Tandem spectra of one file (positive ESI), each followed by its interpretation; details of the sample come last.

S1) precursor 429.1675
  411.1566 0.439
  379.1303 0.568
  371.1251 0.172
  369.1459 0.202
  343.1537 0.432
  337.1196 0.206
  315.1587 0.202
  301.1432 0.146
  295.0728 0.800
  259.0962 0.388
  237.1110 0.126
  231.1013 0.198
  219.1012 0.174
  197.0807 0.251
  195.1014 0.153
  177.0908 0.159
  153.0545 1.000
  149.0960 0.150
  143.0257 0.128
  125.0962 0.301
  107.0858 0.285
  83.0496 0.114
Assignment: Reads as calcium adduct ion (CaC18H31NO8+). Estimated probability 0.55. tR 9.1 min.

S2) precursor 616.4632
  581.4265 0.036
  291.2164 0.030
  233.1748 0.135 "C12H25O4+"
  177.1122 0.057 "C8H17O4+"
  175.1330 0.413 "C9H19O3+"
  145.0861 0.033
  133.0861 0.177
  131.0705 0.040 "C6H11O3+"
  117.0913 1.000 "C6H13O2+"
  115.0757 0.112 "C6H11O2+"
  111.1172 0.042 "C8H15+"
  101.0966 0.037
  99.0810 0.037
  97.1017 0.066 "C7H13+"
  95.0860 0.035
  89.0603 0.273 "C4H9O2+"
  87.0446 0.031
  83.0862 0.040 "C6H11+"
  81.0705 0.036
Assignment: [M+NH4]+ of C30H62O11; probably PPG (10), CC(O)COC(C)COC(C)COC(C)COC(C)COC(C)COC(C)COC(C)COC(C)COC(C)CO or a near isomer. Class: Organooxygen compounds. Estimated probability 0.89. tR 9.0 min.
Chance of each structure for C30H62O11 [M+NH4]+: PPG (10), CC(O)COC(C)COC(C)COC(C)COC(C)COC(C)COC(C)COC(C)COC(C)COC(C)CO (47%); CC(O)COC(C)COC(C)COC(C)COC(C)COCC(C)OCC(C)OCC(C)OCC(C)OCC(C)O (5%); none of these (48%)

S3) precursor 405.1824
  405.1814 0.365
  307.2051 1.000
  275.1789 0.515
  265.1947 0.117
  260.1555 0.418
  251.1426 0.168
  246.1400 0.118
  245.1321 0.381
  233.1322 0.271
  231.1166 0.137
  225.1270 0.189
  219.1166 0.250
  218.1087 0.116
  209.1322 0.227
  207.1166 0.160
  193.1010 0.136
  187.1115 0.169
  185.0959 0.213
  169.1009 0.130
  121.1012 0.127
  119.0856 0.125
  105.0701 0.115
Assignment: Reads as calcium adduct ion (CaC17H34N2O4Cl+). Estimated probability 0.65. tR 8.8 min.

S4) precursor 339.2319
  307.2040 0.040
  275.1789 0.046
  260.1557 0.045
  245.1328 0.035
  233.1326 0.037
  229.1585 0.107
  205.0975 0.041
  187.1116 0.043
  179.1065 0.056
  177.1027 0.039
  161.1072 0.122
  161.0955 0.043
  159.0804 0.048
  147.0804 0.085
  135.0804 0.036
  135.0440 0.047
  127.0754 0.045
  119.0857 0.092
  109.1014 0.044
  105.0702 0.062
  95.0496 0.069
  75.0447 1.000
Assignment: Small ions: 161.1072 C10H13N2+, 119.0857 C9H11+, 105.0702 C8H9+, 95.0496 C6H7O+. No formula scored well. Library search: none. tR 8.8 min.

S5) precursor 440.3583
  423.3315 0.053 "C22H47O7+ (loss of NH3)"
  405.3210 0.694 "C22H45O6+ (loss of H2O + NH3)"
  257.1170 0.039
  255.2319 0.074
  239.1488 0.278 "C10H23O6+"
  195.1224 0.035
  177.1122 0.130 "C8H17O4+"
  161.0962 0.035
  151.0967 0.053 "C6H15O4+"
  137.0961 0.038
  133.0860 0.645
  123.1169 0.037
  111.1172 0.164 "C8H15+"
  109.1015 0.083 "C8H13+"
  109.0653 0.034
  101.0601 0.034
  97.1016 0.264 "C7H13+"
  95.0860 0.100 "C7H11+"
  95.0496 0.054 "C6H7O+"
  89.0602 1.000 "C4H9O2+"
  83.0861 0.147 "C6H11+"
  81.0705 0.085 "C6H9+"
Assignment: Ion C22H50NO7+, likely [M+NH4]+ of C22H46O7; structure open. Estimated probability 0.99. tR 8.9 min.
Chance of each structure for C22H46O7 [M+NH4]+: CCCCCCCCCCC(O)COCCOCCOCCOCCOCCO (30%); OCCCCCCCCCCCCOCCOCCOCCOCCOCCO (9%); none of these (61%)

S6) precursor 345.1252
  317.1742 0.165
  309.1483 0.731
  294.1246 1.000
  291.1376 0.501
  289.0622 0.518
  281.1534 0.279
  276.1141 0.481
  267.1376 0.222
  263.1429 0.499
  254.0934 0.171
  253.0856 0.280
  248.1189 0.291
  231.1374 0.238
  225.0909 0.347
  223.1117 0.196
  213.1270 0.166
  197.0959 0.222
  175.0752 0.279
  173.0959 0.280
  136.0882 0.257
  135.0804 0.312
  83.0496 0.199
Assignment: Mass differences fit HCl to 309.1483, C4H8 to 289.0622. Small ions: 83.0496 C5H7O+. Ranked ion formulas (unconfirmed): C20H22ClO3+ 0.49. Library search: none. tR 8.8 min.

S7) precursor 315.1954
  315.1950 0.410 "C20H27O3+ precursor"
  199.1116 0.293 "C14H15O+"
  171.1167 0.263 "C13H15+"
  167.1066 0.465 "C10H15O2+"
  163.1116 0.298 "C11H15O+"
  161.0960 0.157 "C11H13O+"
  157.1011 0.197 "C12H13+"
  153.0909 0.234 "C9H13O2+"
  150.1038 0.367 "C10H14O+•"
  149.0961 1.000
  147.0804 0.158 "C10H11O+"
  135.0805 0.300
  131.0856 0.558 "C10H11+"
  127.0754 0.162 "C7H11O2+"
  125.0962 0.251 "C8H13O+"
  119.0857 0.240 "C9H11+"
  117.0701 0.173 "C9H9+"
  111.0807 0.252 "C7H11O+"
  109.0651 0.163 "C7H9O+"
  107.0858 0.154 "C8H11+"
  91.0547 0.193 "C7H7+"
  85.0653 0.160 "C5H9O+"
Assignment: Ion C20H27O3+, likely [M+H]+ of C20H26O3; structure open. Estimated probability 0.78. tR 9.3 min.

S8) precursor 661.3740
  189.1275 0.545 "C13H17O+"
  187.1118 0.505 "C13H15O+"
  175.0754 0.554 "C11H11O2+"
  173.0963 0.519 "C12H13O+"
  171.1170 0.547 "C13H15+"
  167.1068 0.501 "C10H15O2+"
  161.0962 0.568 "C11H13O+"
  159.0806 0.498 "C11H11O+"
  157.1013 0.540 "C12H13+"
  153.0911 0.548 "C9H13O2+"
  149.0962 0.988
  147.0805 0.530 "C10H11O+"
  145.1013 0.538
  137.0962 0.633 "C9H13O+"
  135.0805 0.716
  133.1013 0.625
  121.1015 0.728
  121.0650 0.506 "C8H9O+"
  119.0858 0.636 "C9H11+"
  107.0859 0.612 "C8H11+"
  95.0497 1.000 "C6H7O+"
  83.0498 0.664 "C5H7O+"
Assignment: Best ion formula, uncertain: C40H53O8+. Estimated probability 0.57. tR 9.1 min.

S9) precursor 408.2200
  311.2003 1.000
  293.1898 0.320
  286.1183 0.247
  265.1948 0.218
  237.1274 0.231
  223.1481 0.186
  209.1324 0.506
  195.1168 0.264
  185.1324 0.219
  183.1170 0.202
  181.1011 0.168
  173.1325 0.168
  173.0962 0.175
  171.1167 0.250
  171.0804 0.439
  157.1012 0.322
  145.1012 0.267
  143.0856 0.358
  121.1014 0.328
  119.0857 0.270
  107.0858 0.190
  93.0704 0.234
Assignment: Ranked ion formulas (unconfirmed): C22H34NO4S+ 0.78. The first would be C22H33NO4S as [M+H]+. Under C22H34NO4S+: assigned ions: 311.2003 C21H27O2+, 293.1898 C21H25O+, 265.1948 C20H25+, 223.1481 C17H19+, 209.1324 C16H17+, 195.1168 C15H15+, 185.1324 C14H17+, 183.1170 C14H15+, 181.1011 C14H13+, 173.1325 C13H17+, 173.0962 C12H13O+, 171.1167 C13H15+, 171.0804 C12H11O+, 157.1012 C12H13+, 143.0856 C11H11+, 119.0857 C9H11+, 107.0858 C8H11+, 93.0704 C7H9+. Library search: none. tR 9.2 min.

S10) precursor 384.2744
  187.1479 0.305 "C14H19+"
  183.1166 0.178 "C14H15+"
  171.1165 0.179 "C13H15+"
  169.1010 0.176 "C13H13+"
  145.1011 0.251
  143.0854 0.207 "C11H11+"
  139.0753 0.217 "C8H11O2+"
  133.1011 0.208
  131.0855 0.346 "C10H11+"
  131.0702 0.665 "C6H11O3+"
  129.0698 0.253 "C10H9+"
  129.0546 0.308 "C6H9O3+"
  119.0857 0.243 "C9H11+"
  117.0700 0.332 "C9H9+"
  105.0702 0.215 "C8H9+"
  101.0600 0.611 "C5H9O2+"
  99.0444 1.000 "C5H7O2+"
  95.0859 0.202 "C7H11+"
  93.0703 0.283 "C7H9+"
  91.0546 0.262 "C7H7+"
  81.0704 0.253 "C6H9+"
  79.0548 0.176 "C6H7+"
Assignment: Probably FA 20:4;O3 methyl ester, C21H34O5, as [M+NH4]+. Estimated probability 0.71. tR 9.3 min.

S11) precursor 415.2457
  397.2376 0.126
  343.1879 0.182 "C14H32O7P+ (loss of C4H8O)"
  315.1567 0.147 "C12H28O7P+"
  299.1618 0.279 "C12H28O6P+"
  297.1461 0.499 "C12H26O6P+"
  243.0992 0.907 "C8H20O6P+"
  234.1614 0.128 "C15H22O2+•"
  199.0730 1.000 "C6H16O5P+"
  197.0575 0.161 "C6H14O5P+"
  143.0105 0.867 "C2H8O5P+"
  137.0598 0.134 "C8H9O2+"
  135.0805 0.169
  125.0000 0.240 "C2H6O4P+"
  109.0651 0.126 "C7H9O+"
  101.0965 0.432 "C6H13O+"
  99.0445 0.166 "C5H7O2+"
  98.9846 0.489 "H4O4P+"
  95.0496 0.213 "C6H7O+"
  93.0704 0.129 "C7H9+"
  83.0861 0.345 "C6H11+"
  83.0497 0.153 "C5H7O+"
  81.0705 0.149 "C6H9+"
Assignment: Tentatively bis(2-butoxyethyl) 2-(3-hydroxybutoxy)ethyl phosphate, CCCCOCCOP(=O)(OCCOCCCC)OCCOCCC(C)O (C18H39O8P, [M+H]+). Class: Organic phosphoric acids and derivatives. Estimated probability 0.56. tR 9.1 min.
Chance of each structure for C18H39O8P [M+H]+: bis(2-butoxyethyl) 2-(3-hydroxybutoxy)ethyl phosphate, CCCCOCCOP(=O)(OCCOCCCC)OCCOCCC(C)O (56%); bis(2-butoxyethyl) 2-(4-hydroxybutoxy)ethyl phosphate, CCCCOCCOP(=O)(OCCOCCCC)OCCOCCCCO (10%); bis(2-butoxyethyl) 2-(1-hydroxybutoxy)ethyl phosphate, CCCCOCCOP(=O)(OCCOCCCC)OCCOC(O)CCC (5%); bis(2-butoxyethyl) 2-(2-hydroxybutoxy)ethyl phosphate, CCCCOCCOP(=O)(OCCOCCCC)OCCOCC(O)CC (in silico) (4%); none of these (25%)

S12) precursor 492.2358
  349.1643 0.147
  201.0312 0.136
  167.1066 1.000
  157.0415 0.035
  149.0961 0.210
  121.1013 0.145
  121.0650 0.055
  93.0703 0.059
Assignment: Small ions: 167.1066 C10H15O2+, 121.0650 C8H9O+, 93.0703 C7H9+. Ranked ion formulas (unconfirmed): C22H39NO9P+ 0.47; C27H35NNaO6+ 0.21. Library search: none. tR 8.9 min.

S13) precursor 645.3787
  645.3788 0.661 "C40H53O7+ precursor"
  189.1273 0.481 "C13H17O+"
  187.1117 0.440 "C13H15O+"
  175.0753 0.535 "C11H11O2+"
  173.0961 0.480 "C12H13O+"
  171.1167 0.569 "C13H15+"
  161.0960 0.588 "C11H13O+"
  159.0805 0.491 "C11H11O+"
  157.1012 0.557 "C12H13+"
  149.0961 1.000
  147.0803 0.489 "C10H11O+"
  145.1012 0.565
  137.0961 0.750 "C9H13O+"
  135.0805 0.588
  133.1012 0.750
  131.0856 0.505 "C10H11+"
  121.1014 0.570
  119.0857 0.695 "C9H11+"
  107.0858 0.525 "C8H11+"
  105.0702 0.518 "C8H9+"
  95.0496 0.887 "C6H7O+"
  83.0497 0.571 "C5H7O+"
Assignment: Best ion formula, uncertain: C40H53O7+. Estimated probability 0.53. tR 9.3 min.

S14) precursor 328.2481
  328.2477 0.323 "C18H34NO4+ precursor"
  310.2373 0.121 "C18H32NO3+ (loss of H2O)"
  219.1333 0.125
  218.1296 0.072
  204.1099 0.077
  203.1065 0.048
  176.1280 0.447 "C8H18NO3+"
  164.1150 0.167
  163.1115 0.146 "C11H15O+"
  158.1174 1.000 "C8H16NO2+"
  141.0909 0.047 "C8H13O2+"
  140.1069 0.275 "C8H14NO+"
  123.0806 0.078
  121.0649 0.042 "C8H9O+"
  99.0808 0.049 "C6H11O+"
  95.0859 0.061 "C7H11+"
  95.0495 0.077 "C6H7O+"
  93.0703 0.031
  81.0704 0.051 "C6H9+"
Assignment: [M+H]+ of C18H33NO4; probably CC(C)CC1NC(=O)CCCCCCCC(C)OC(=O)CC1O or a near isomer. Estimated probability 0.73. tR 8.9 min.
Chance of each structure for C18H33NO4 [M+H]+: CC(C)CC1NC(=O)CCCCCCCC(C)OC(=O)CC1O (30%); none of these (70%)

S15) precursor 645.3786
  215.1429 0.436 "C15H19O+"
  189.1274 0.396 "C13H17O+"
  173.0962 0.389 "C12H13O+"
  171.1167 0.421 "C13H15+"
  167.1067 0.354 "C10H15O2+"
  161.0960 0.431 "C11H13O+"
  159.0804 0.375 "C11H11O+"
  157.1011 0.394 "C12H13+"
  153.0910 0.387 "C9H13O2+"
  149.0961 1.000
  147.0804 0.383 "C10H11O+"
  145.1012 0.449
  137.0961 0.445 "C9H13O+"
  135.0805 0.474
  133.1013 0.441
  131.0856 0.399 "C10H11+"
  121.1014 0.500
  119.0857 0.469 "C9H11+"
  107.0858 0.417 "C8H11+"
  95.0496 0.732 "C6H7O+"
  93.0703 0.364 "C7H9+"
  83.0497 0.385 "C5H7O+"
Assignment: Best ion formula, uncertain: C40H53O7+. Estimated probability 0.53. tR 8.8 min.

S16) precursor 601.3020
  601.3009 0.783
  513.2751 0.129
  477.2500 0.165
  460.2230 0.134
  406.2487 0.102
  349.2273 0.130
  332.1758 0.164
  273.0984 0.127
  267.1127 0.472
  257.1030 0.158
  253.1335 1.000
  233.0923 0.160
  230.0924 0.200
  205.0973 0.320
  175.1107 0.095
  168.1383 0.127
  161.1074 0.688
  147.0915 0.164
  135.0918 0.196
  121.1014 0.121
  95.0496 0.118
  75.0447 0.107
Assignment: Small ions: 168.1383 C10H18NO+, 161.1074 C10H13N2+, 147.0915 C9H11N2+, 95.0496 C6H7O+. Ranked ion formulas (unconfirmed): C34H41N4O6+ 0.15. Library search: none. tR 9.0 min.

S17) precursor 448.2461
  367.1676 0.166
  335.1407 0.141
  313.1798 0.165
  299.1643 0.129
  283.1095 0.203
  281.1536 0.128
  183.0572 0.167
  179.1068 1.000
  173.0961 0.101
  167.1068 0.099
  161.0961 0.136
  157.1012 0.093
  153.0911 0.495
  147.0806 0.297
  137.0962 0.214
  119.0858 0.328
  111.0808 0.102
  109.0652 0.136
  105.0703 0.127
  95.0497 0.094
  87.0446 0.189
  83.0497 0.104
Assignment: Small ions: 167.1068 C10H15O2+, 157.1012 C12H13+, 153.0911 C9H13O2+, 137.0962 C9H13O+, 119.0858 C9H11+, 111.0808 C7H11O+, 109.0652 C7H9O+, 105.0703 C8H9+. Ranked ion formulas (unconfirmed): C21H39NO7P+ 0.22. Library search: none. tR 8.9 min.

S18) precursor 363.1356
  346.2090 0.896
  345.1252 0.448 "C21H22KO2+ (loss of H2O)"
  327.1584 1.000
  309.1482 0.698 "C20H21O3+ (loss of CH3K)"
  281.1533 0.551 "C19H21O2+ (loss of C2H3KO)"
  263.1429 0.300 "C19H19O+ (loss of C2H5KO2)"
  233.0726 0.550 "C15H14K+"
  227.1066 0.345 "C15H15O2+"
  225.0911 0.504 "C15H13O2+"
  215.1065 0.432 "C14H15O2+"
  199.1116 0.741 "C14H15O+"
  197.0960 0.865 "C14H13O+"
  187.1116 0.303 "C13H15O+"
  173.0960 0.320 "C12H13O+"
  171.1165 0.305 "C13H15+"
  160.1200 0.866
  159.1167 0.847 "C12H15+"
  149.0960 0.398
  135.0804 0.334
  107.0858 0.318 "C8H11+"
  95.0495 0.420 "C6H7O+"
  83.0497 0.830 "C5H7O+"
Assignment: Best ion formula, uncertain: C21H24KO3+. This ion alone may not settle the call. Estimated probability 0.85. tR 8.8 min.

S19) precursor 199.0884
  199.0882 0.599 "C11H16ClO+ precursor"
  163.1116 0.136 "C11H15O+ (loss of HCl)"
  157.0414 0.046 "C8H10ClO+ (loss of C3H6)"
  145.1011 0.036
  143.0258 1.000 "C7H8ClO+ (loss of C4H8)"
  135.1168 0.043 "C10H15+ (loss of CHClO)"
  129.0103 0.079 "C6H6ClO+ (loss of C5H10)"
  123.0806 0.040
  121.1013 0.052
  114.9948 0.043 "C5H4ClO+ (loss of C6H12)"
  107.0858 0.032
  107.0494 0.046 "C7H7O+ (loss of C4H9Cl)"
  93.0703 0.034
  83.0497 0.033
Assignment: Ion C11H16ClO+, likely [M+H]+ of C11H15ClO; structure open. Estimated probability 0.85. tR 9.2 min.

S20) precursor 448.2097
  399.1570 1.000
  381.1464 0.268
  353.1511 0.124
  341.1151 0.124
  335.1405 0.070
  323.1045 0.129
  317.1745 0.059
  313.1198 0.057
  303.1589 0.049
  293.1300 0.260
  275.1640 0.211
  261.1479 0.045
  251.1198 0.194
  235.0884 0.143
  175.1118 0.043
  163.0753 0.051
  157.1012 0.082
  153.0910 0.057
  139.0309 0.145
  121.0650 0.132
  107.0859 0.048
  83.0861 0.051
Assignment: Small ions: 157.1012 C12H13+, 153.0910 C9H13O2+, 121.0650 C8H9O+. No formula scored well. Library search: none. tR 9.2 min.

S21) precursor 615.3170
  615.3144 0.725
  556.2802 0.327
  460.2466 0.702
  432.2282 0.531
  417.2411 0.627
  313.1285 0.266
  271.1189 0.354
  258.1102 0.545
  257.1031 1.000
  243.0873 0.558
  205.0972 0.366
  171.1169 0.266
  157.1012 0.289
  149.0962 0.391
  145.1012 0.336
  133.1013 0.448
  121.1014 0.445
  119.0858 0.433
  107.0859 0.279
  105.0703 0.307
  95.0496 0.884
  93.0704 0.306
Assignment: Small ions: 171.1169 C13H15+, 157.1012 C12H13+, 119.0858 C9H11+, 107.0859 C8H11+, 105.0703 C8H9+, 95.0496 C6H7O+. No formula scored well. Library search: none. tR 9.3 min.

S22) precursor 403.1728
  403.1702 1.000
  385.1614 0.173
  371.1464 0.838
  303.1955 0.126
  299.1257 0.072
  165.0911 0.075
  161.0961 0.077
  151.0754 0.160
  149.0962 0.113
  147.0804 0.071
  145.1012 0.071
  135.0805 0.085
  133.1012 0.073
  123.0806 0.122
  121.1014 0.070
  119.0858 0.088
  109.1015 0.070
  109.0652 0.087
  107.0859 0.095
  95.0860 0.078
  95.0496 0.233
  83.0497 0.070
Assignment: Mass differences fit H2O to 385.1614, CH4O to 371.1464. Ranked ion formulas (unconfirmed): C20H28NaO7+ 0.55; C26H27O2S+ 0.31. The first would be C20H28O7 as [M+Na]+. Under C20H28NaO7+: assigned ions: 385.1614 C20H26NaO6+, 371.1464 C19H24NaO6+, 299.1257 C16H20NaO4+, 165.0911 C10H13O2+, 161.0961 C11H13O+, 151.0754 C9H11O2+, 147.0804 C10H11O+, 119.0858 C9H11+, 109.1015 C8H13+, 109.0652 C7H9O+, 107.0859 C8H11+, 95.0860 C7H11+, 95.0496 C6H7O+, 83.0497 C5H7O+. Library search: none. tR 8.7 min.

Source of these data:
Source given for the study: Bacillariophyta
Mass spectrometer: Q Exactive
Preparation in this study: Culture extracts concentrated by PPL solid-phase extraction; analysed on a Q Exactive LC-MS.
This injection: extract: PPL solid-phase extraction
Data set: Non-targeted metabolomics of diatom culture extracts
